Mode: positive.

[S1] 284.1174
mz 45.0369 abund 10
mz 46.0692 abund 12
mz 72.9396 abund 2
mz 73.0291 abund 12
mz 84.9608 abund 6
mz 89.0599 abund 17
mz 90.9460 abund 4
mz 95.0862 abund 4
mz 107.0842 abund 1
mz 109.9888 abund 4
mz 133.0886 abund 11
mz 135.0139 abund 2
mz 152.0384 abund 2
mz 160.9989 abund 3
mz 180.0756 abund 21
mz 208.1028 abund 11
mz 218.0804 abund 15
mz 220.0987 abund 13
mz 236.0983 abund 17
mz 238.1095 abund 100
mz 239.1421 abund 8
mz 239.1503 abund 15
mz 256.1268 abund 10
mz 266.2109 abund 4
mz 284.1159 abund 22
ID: Low-mass fragments fit 89.0599 C4H9O2+, 73.0291 C3H5O2+. Commonly read as 89.0599 (polyethylene glycol unit), though other structures fit. No confident formula. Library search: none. Elutes at 243 s.

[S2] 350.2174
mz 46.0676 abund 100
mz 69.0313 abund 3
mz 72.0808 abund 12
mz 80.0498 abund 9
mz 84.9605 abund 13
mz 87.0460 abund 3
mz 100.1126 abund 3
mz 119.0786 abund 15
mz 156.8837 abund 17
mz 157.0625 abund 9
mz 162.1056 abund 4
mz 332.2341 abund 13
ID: Low-mass fragments fit 80.0498 C5H6N+, 72.0808 C4H10N+. No confident formula. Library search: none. Elutes at 250 s.

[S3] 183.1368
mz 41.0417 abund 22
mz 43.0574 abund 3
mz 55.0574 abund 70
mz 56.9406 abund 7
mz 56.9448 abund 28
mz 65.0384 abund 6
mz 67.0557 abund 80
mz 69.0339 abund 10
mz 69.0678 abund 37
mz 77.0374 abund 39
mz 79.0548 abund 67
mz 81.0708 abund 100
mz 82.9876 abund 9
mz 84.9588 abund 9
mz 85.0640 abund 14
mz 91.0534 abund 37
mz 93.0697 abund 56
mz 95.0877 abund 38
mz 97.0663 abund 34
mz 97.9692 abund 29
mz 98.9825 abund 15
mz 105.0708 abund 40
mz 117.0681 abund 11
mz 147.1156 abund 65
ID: C11H19O2+; most likely C11H18O2 as [M+H]+. No structure assigned. Elutes at 243 s.
Peak assignments: 147.1156 C11H15+ (loss of 2 H2O); 105.0708 C8H9+ (loss of C3H10O2); 97.0663 C6H9O+ (loss of C5H10O); 93.0697 C7H9+ (loss of C4H10O2); 91.0534 C7H7+ (loss of C4H12O2); 85.0640 C5H9O+ (loss of C6H10O); 81.0708 C6H9+ (loss of C5H10O2); 79.0548 C6H7+ (loss of C5H12O2); 77.0374 C6H5+ (loss of C5H14O2); 69.0339 C4H5O+ (loss of C7H14O); 67.0557 C5H7+ (loss of C6H12O2); 65.0384 C5H5+ (loss of C6H14O2)

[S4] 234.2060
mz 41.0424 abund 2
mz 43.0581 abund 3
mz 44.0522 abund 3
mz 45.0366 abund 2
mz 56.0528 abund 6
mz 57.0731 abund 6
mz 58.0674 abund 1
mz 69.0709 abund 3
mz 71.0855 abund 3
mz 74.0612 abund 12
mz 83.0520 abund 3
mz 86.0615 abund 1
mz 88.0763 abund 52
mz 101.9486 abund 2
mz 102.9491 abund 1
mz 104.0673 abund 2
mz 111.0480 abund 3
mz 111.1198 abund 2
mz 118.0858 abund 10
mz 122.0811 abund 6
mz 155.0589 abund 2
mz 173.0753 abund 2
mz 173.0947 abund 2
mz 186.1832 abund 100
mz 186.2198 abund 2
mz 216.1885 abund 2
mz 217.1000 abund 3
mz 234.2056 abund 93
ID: The ion is C12H28NO3+. A better scan would help confirm this. Elutes at 236 s.

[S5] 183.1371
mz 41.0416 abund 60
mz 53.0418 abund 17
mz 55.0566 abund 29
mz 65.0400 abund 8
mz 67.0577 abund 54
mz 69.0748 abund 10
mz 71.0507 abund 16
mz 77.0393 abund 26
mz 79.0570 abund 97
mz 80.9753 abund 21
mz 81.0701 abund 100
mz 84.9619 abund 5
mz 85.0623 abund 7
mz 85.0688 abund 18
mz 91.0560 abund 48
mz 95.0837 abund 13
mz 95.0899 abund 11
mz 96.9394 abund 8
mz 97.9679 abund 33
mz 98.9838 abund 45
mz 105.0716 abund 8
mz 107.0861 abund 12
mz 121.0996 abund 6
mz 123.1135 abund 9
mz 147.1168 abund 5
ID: The ion is C11H19O2+. Another ion of the same compound would help confirm this. Much of the strong signal is not assigned to this ion. Elutes at 246 s.

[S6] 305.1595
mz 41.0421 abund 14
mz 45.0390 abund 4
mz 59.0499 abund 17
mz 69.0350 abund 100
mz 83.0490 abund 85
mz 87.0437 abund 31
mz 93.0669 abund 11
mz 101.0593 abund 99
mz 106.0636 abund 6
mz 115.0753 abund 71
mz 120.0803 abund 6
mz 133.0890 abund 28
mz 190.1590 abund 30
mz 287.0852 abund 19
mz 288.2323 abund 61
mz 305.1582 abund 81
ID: C14H25O7+; most likely C14H24O7 as [M+H]+. No structure assigned. Elutes at 251 s.
Peak assignments: 305.1582 C14H25O7+ precursor; 115.0753 C6H11O2+ (loss of C8H14O5); 101.0593 C5H9O2+; 87.0437 C4H7O2+; 83.0490 C5H7O+; 69.0350 C4H5O+; 59.0499 C3H7O+

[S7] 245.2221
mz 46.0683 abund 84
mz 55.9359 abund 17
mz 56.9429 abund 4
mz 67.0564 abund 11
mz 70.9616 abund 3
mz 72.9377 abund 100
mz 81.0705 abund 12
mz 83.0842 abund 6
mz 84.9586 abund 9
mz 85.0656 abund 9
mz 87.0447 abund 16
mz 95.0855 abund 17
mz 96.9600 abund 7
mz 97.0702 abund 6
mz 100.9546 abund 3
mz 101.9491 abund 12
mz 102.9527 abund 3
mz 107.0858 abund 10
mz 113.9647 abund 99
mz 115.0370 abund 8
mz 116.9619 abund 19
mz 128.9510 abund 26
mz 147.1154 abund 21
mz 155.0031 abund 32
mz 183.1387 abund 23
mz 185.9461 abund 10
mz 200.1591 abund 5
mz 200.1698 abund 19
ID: Low-mass fragments fit 95.0855 C7H11+, 87.0447 C4H7O2+, 83.0842 C6H11+. No confident formula. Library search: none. Elutes at 246 s.

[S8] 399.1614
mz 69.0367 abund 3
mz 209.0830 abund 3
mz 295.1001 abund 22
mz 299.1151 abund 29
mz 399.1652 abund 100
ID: Ion formula probably C17H28NaO9+. A better scan would help confirm this. Elutes at 250 s.
Peak assignments: 399.1652 C17H28NaO9+ precursor; 299.1151 C14H19O7+ (loss of C3H9NaO2)

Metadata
Source given for the study: unidentified soil organisms
MS platform: TripleTOF 5600
Method: positive mode, TripleTOF 5600
Material: soil
Data set: Nitrogen deposition soil samples
